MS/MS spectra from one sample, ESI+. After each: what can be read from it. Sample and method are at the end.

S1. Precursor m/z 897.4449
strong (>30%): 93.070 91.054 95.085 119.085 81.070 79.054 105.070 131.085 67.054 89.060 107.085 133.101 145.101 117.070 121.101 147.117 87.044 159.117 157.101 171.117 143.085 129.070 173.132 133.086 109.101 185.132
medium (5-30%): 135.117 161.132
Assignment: Low-mass fragments fit 173.132 C13H17+, 171.117 C13H15+, 161.132 C12H17+, 159.117 C12H15+, 157.101 C12H13+, 147.117 C11H15+, 145.101 C11H13+, 143.085 C11H11+, 135.117 C10H15+, 131.085 C10H11+, 129.070 C10H9+, 121.101 C9H13+, 119.085 C9H11+, 117.070 C9H9+, 109.101 C8H13+, 107.085 C8H11+, 105.070 C8H9+, 95.085 C7H11+, 93.070 C7H9+, 91.054 C7H7+, 89.060 C4H9O2+, 87.044 C4H7O2+, 81.070 C6H9+, 79.054 C6H7+, 67.054 C5H7+. Eluted at 412 s.

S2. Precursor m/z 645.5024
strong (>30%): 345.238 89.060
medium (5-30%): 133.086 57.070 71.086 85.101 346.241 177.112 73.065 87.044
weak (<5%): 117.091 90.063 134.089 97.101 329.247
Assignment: Ranked ion formulas (unconfirmed): C35H69N2O8+ 0.19. Low-mass fragments fit 89.060 C4H9O2+, 87.044 C4H7O2+, 85.101 C6H13+, 73.065 C4H9O+, 71.086 C5H11+, 57.070 C4H9+. Eluted at 410 s.

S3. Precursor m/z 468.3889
strong (>30%): 89.060 133.086
medium (5-30%): 57.070 [C4H9+] 71.086 [C5H11+] 85.101 [C6H13+] 177.112 451.362 [C24H51O7+] 283.174 [C12H27O7+] 257.247 [C16H33O2+] 73.065 [C4H9O+]
weak (<5%): 205.195 97.101 408.243 99.117 407.239 117.091 87.044 111.117 301.273 83.086 206.198 121.101 195.122 447.348
Assignment: Tentatively Hexaethylene glycol monododecyl ether, CCCCCCCCCCCCOCCOCCOCCOCCOCCOCCO or a related isomer (C24H50O7, [M+NH4]+). Class: Organooxygen compounds. (p = 0.57). Eluted at 415 s.
Possible structures for C24H50O7 [M+NH4]+ (probability): Hexaethylene glycol monododecyl ether, CCCCCCCCCCCCOCCOCCOCCOCCOCCOCCO 57%; none of these 43%

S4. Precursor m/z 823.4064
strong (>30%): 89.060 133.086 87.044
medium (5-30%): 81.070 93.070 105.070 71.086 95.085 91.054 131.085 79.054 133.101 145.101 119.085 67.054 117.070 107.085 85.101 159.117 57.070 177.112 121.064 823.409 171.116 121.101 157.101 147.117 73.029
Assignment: Low-mass fragments fit 171.116 C13H15+, 159.117 C12H15+, 157.101 C12H13+, 147.117 C11H15+, 145.101 C11H13+, 131.085 C10H11+, 121.101 C9H13+, 119.085 C9H11+, 117.070 C9H9+, 107.085 C8H11+, 105.070 C8H9+, 95.085 C7H11+, 93.070 C7H9+, 91.054 C7H7+, 89.060 C4H9O2+, 87.044 C4H7O2+, 85.101 C6H13+, 81.070 C6H9+, 79.054 C6H7+, 73.029 C3H5O2+, 71.086 C5H11+, 67.054 C5H7+, 57.070 C4H9+. Eluted at 411 s.

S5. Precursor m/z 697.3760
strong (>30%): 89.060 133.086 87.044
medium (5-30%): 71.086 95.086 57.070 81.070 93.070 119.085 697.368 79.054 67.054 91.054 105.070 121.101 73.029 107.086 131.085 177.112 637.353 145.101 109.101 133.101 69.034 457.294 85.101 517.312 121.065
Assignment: Ranked ion formulas (unconfirmed): C34H58NaO13+ 0.10. Neutral losses: C2H4O2 to 637.353, C6H12O6 to 517.312. Low-mass fragments fit 145.101 C11H13+, 131.085 C10H11+, 121.101 C9H13+, 119.085 C9H11+, 109.101 C8H13+, 107.086 C8H11+, 105.070 C8H9+, 95.086 C7H11+, 93.070 C7H9+, 91.054 C7H7+, 89.060 C4H9O2+, 87.044 C4H7O2+, 85.101 C6H13+, 81.070 C6H9+, 79.054 C6H7+, 73.029 C3H5O2+, 71.086 C5H11+, 69.034 C4H5O+, 67.054 C5H7+, 57.070 C4H9+. Eluted at 413 s.

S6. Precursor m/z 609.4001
strong (>30%): 609.399 [precursor] 89.060 133.086 87.044 [C4H7O2+]
medium (5-30%): 71.086 [C5H11+] 73.065 [C4H9O+] 73.029 [C3H5O2+] 85.101 [C6H13+] 57.070 [C4H9+] 177.112 121.065 [C8H9O+] 81.070 [C6H9+] 95.086 [C7H11+] 67.055 [C5H7+] 107.085 [C8H11+] 93.070 [C7H9+] 104.107 109.101 [C8H13+] 227.200 [C14H27O2+] 105.070 [C8H9+] 79.054 [C6H7+] 80.055 131.071 [C6H11O3+] 119.086 [C9H11+] 291.233 [C19H31O2+] 91.054 [C7H7+] 447.350 90.063
Assignment: Tentative composition C34H57O9+. Another ion of the same compound would help confirm this. (p = 0.63). Eluted at 415 s.

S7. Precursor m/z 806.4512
strong (>30%): 309.257 [C23H33+] 95.085 [C7H11+] 131.085 [C10H11+] 119.085 [C9H11+] 81.070 [C6H9+] 145.101 [C11H13+] 369.278 [C25H37O2+] 133.101 93.070 [C7H9+] 159.117 [C12H15+] 147.117 [C11H15+] 173.132 [C13H17+] 107.085 [C8H11+] 121.101 [C9H13+] 105.070 [C8H9+] 171.117 [C13H15+] 253.195 [C19H25+] 199.148 [C15H19+] 67.055 [C5H7+] 157.101 [C12H13+] 79.054 [C6H7+] 117.070 [C9H9+] 213.164 [C16H21+] 91.054 [C7H7+] 185.132 [C14H17+] 239.179 [C18H23+] 109.101 [C8H13+] 161.132 [C12H17+]
Assignment: Ion C39H68NO16+, likely [M+NH4]+ of C39H64O16; structure open. Class: Steroids and steroid derivatives. (p = 0.79). Eluted at 409 s.

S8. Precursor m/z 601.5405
strong (>30%): 89.060 133.086
medium (5-30%): 71.086 [C5H11+] 57.070 [C4H9+] 85.101 [C6H13+] 177.112 87.044 [C4H7O2+] 73.065 [C4H9O+] 90.063 117.091 [C6H13O2+] 97.101 [C7H13+] 265.252 [C18H33O+]
weak (<5%): 134.089 283.262 [C18H35O2+] 247.242 69.070 447.346 83.086 257.247 111.117 81.070 99.117 72.089 131.070 135.117 107.070 95.085
Assignment: Tentative composition C36H73O6+. (p = 0.68). Eluted at 410 s.

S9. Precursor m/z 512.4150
strong (>30%): 89.060 [C4H9O2+] 133.086
medium (5-30%): 57.070 [C4H9+] 71.086 [C5H11+] 85.101 [C6H13+] 177.112 [C8H17O4+] 73.065 [C4H9O+] 257.247 [C16H33O2+]
weak (<5%): 117.091 [C6H13O2+] 495.389 [C26H55O8+] 327.201 [C14H31O8+] 97.101 87.044 99.117 111.117 301.273 69.070
Assignment: Tentatively Dodecylheptaglycol, CCCCCCCCCCCCOCCOCCOCCOCCOCCOCCOCCO or a related isomer (C26H54O8, [M+NH4]+). Class: Organooxygen compounds. (p = 0.54). Eluted at 413 s.
Possible structures for C26H54O8 [M+NH4]+ (probability): Dodecylheptaglycol, CCCCCCCCCCCCOCCOCCOCCOCCOCCOCCOCCO 54%; none of these 46%

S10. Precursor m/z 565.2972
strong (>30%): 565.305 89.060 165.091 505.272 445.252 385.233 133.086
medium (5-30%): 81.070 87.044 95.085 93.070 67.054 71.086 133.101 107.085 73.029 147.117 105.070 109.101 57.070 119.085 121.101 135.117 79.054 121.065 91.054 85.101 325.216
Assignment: Neutral losses: C6H12O6 to 385.233. Low-mass fragments fit 147.117 C11H15+, 135.117 C10H15+, 121.101 C9H13+, 121.065 C8H9O+, 119.085 C9H11+, 109.101 C8H13+, 107.085 C8H11+, 105.070 C8H9+, 95.085 C7H11+, 93.070 C7H9+, 91.054 C7H7+, 89.060 C4H9O2+, 87.044 C4H7O2+, 85.101 C6H13+, 81.070 C6H9+, 79.054 C6H7+, 73.029 C3H5O2+, 71.086 C5H11+, 67.054 C5H7+, 57.070 C4H9+. Eluted at 410 s.

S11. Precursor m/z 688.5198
strong (>30%): 89.060 [C4H9O2+] 133.086
medium (5-30%): 57.070 [C4H9+] 71.086 [C5H11+] 85.101 [C6H13+] 177.112 [C8H17O4+] 87.044 [C4H7O2+] 73.065 [C4H9O+] 117.091 [C6H13O2+]
weak (<5%): 97.101 [C7H13+] 257.247 447.347 99.117 69.070 131.070 111.117 221.138
Assignment: Tentatively CCCCCCCCCCCCOCCOCCOCCOCCOCCOCCOCCOCCOCCOCCOCCO or a related isomer (C34H70O12, [M+NH4]+). Class: Organooxygen compounds. (p = 0.57). Eluted at 410 s.
Possible structures for C34H70O12 [M+NH4]+ (probability): CCCCCCCCCCCCOCCOCCOCCOCCOCCOCCOCCOCCOCCOCCOCCO 57%; none of these 43%

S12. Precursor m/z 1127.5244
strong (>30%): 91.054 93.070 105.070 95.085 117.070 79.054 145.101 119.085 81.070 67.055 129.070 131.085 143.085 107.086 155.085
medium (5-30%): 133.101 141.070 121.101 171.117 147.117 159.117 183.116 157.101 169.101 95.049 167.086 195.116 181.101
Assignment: Low-mass fragments fit 171.117 C13H15+, 169.101 C13H13+, 159.117 C12H15+, 157.101 C12H13+, 155.085 C12H11+, 147.117 C11H15+, 145.101 C11H13+, 143.085 C11H11+, 141.070 C11H9+, 131.085 C10H11+, 129.070 C10H9+, 121.101 C9H13+, 119.085 C9H11+, 117.070 C9H9+, 107.086 C8H11+, 105.070 C8H9+, 95.085 C7H11+, 95.049 C6H7O+, 93.070 C7H9+, 91.054 C7H7+, 81.070 C6H9+, 79.054 C6H7+, 67.055 C5H7+. Eluted at 412 s.

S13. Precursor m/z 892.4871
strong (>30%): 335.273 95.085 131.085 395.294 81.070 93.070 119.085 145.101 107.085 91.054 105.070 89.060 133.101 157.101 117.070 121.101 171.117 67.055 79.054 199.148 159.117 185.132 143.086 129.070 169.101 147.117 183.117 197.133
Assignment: Low-mass fragments fit 171.117 C13H15+, 169.101 C13H13+, 159.117 C12H15+, 157.101 C12H13+, 147.117 C11H15+, 145.101 C11H13+, 143.086 C11H11+, 131.085 C10H11+, 129.070 C10H9+, 121.101 C9H13+, 119.085 C9H11+, 117.070 C9H9+, 107.085 C8H11+, 105.070 C8H9+, 95.085 C7H11+, 93.070 C7H9+, 91.054 C7H7+, 89.060 C4H9O2+, 81.070 C6H9+, 79.054 C6H7+, 67.055 C5H7+. Eluted at 414 s.

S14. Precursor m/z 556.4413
strong (>30%): 89.060 [C4H9O2+] 133.086
medium (5-30%): 71.086 [C5H11+] 57.070 [C4H9+] 85.101 [C6H13+] 177.112 [C8H17O4+] 73.065 [C4H9O+] 117.091 [C6H13O2+] 87.044 [C4H7O2+]
weak (<5%): 257.247 97.101 99.117 539.415 371.228 111.117 301.273
Assignment: Likely Octaethylene glycol monododecyl ether, CCCCCCCCCCCCOCCOCCOCCOCCOCCOCCOCCOCCO or a close isomer (C28H58O9, [M+NH4]+). Class: Organooxygen compounds. (p = 0.74). Eluted at 413 s.
Possible structures for C28H58O9 [M+NH4]+ (probability): Octaethylene glycol monododecyl ether, CCCCCCCCCCCCOCCOCCOCCOCCOCCOCCOCCOCCO 74%; none of these 26%

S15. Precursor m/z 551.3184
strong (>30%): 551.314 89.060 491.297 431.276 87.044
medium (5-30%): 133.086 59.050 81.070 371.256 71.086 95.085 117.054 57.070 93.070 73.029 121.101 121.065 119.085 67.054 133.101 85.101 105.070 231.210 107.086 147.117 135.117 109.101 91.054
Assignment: Ranked ion formulas (unconfirmed): C28H48NaO9+ 0.23; C25H47N2O11+ 0.17. Neutral losses: C2H4O2 to 491.297, C6H12O6 to 371.256. Low-mass fragments fit 147.117 C11H15+, 135.117 C10H15+, 121.101 C9H13+, 121.065 C8H9O+, 119.085 C9H11+, 117.054 C5H9O3+, 109.101 C8H13+, 107.086 C8H11+, 105.070 C8H9+, 95.085 C7H11+, 93.070 C7H9+, 91.054 C7H7+, 89.060 C4H9O2+, 87.044 C4H7O2+, 85.101 C6H13+, 81.070 C6H9+, 73.029 C3H5O2+, 71.086 C5H11+, 67.054 C5H7+, 59.050 C3H7O+, 57.070 C4H9+. Eluted at 415 s.

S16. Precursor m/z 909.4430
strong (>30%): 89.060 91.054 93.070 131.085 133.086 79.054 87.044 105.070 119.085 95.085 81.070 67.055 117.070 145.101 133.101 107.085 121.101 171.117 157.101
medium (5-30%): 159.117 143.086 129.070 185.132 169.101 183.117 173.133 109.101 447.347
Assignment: Low-mass fragments fit 173.133 C13H17+, 171.117 C13H15+, 169.101 C13H13+, 159.117 C12H15+, 157.101 C12H13+, 145.101 C11H13+, 143.086 C11H11+, 131.085 C10H11+, 129.070 C10H9+, 121.101 C9H13+, 119.085 C9H11+, 117.070 C9H9+, 109.101 C8H13+, 107.085 C8H11+, 105.070 C8H9+, 95.085 C7H11+, 93.070 C7H9+, 91.054 C7H7+, 89.060 C4H9O2+, 87.044 C4H7O2+, 81.070 C6H9+, 79.054 C6H7+, 67.055 C5H7+. Eluted at 414 s.

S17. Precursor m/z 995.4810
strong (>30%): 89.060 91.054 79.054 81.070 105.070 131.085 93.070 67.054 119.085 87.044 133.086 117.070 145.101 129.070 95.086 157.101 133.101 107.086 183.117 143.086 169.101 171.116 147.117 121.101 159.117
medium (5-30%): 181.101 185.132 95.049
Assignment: Low-mass fragments fit 171.116 C13H15+, 169.101 C13H13+, 159.117 C12H15+, 157.101 C12H13+, 147.117 C11H15+, 145.101 C11H13+, 143.086 C11H11+, 131.085 C10H11+, 129.070 C10H9+, 121.101 C9H13+, 119.085 C9H11+, 117.070 C9H9+, 107.086 C8H11+, 105.070 C8H9+, 95.086 C7H11+, 95.049 C6H7O+, 93.070 C7H9+, 91.054 C7H7+, 89.060 C4H9O2+, 87.044 C4H7O2+, 81.070 C6H9+, 79.054 C6H7+, 67.054 C5H7+. Eluted at 414 s.

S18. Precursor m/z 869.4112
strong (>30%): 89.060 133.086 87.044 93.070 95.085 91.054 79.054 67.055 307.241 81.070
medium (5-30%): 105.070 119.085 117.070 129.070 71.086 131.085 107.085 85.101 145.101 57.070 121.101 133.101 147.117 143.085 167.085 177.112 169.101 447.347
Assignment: Low-mass fragments fit 169.101 C13H13+, 147.117 C11H15+, 145.101 C11H13+, 143.085 C11H11+, 131.085 C10H11+, 129.070 C10H9+, 121.101 C9H13+, 119.085 C9H11+, 117.070 C9H9+, 107.085 C8H11+, 105.070 C8H9+, 95.085 C7H11+, 93.070 C7H9+, 91.054 C7H7+, 89.060 C4H9O2+, 87.044 C4H7O2+, 85.101 C6H13+, 81.070 C6H9+, 79.054 C6H7+, 71.086 C5H11+, 67.055 C5H7+, 57.070 C4H9+. Eluted at 408 s.

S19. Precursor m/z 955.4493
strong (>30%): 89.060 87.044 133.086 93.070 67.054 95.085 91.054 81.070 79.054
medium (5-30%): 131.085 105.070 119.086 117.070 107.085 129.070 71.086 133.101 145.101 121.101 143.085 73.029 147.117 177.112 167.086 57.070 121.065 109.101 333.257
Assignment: Low-mass fragments fit 147.117 C11H15+, 145.101 C11H13+, 143.085 C11H11+, 131.085 C10H11+, 129.070 C10H9+, 121.101 C9H13+, 121.065 C8H9O+, 119.086 C9H11+, 117.070 C9H9+, 109.101 C8H13+, 107.085 C8H11+, 105.070 C8H9+, 95.085 C7H11+, 93.070 C7H9+, 91.054 C7H7+, 89.060 C4H9O2+, 87.044 C4H7O2+, 81.070 C6H9+, 79.054 C6H7+, 73.029 C3H5O2+, 71.086 C5H11+, 67.054 C5H7+, 57.070 C4H9+. Eluted at 415 s.

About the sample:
Species: Homo sapiens
Mass spectrometer: Q Exactive
Study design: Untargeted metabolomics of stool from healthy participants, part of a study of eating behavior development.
Material: stool
Method: C18 RP-UHPLC, Q Exactive, positive mode
Extract: ethanol-water (9:1)
Clinical group: healthy
Data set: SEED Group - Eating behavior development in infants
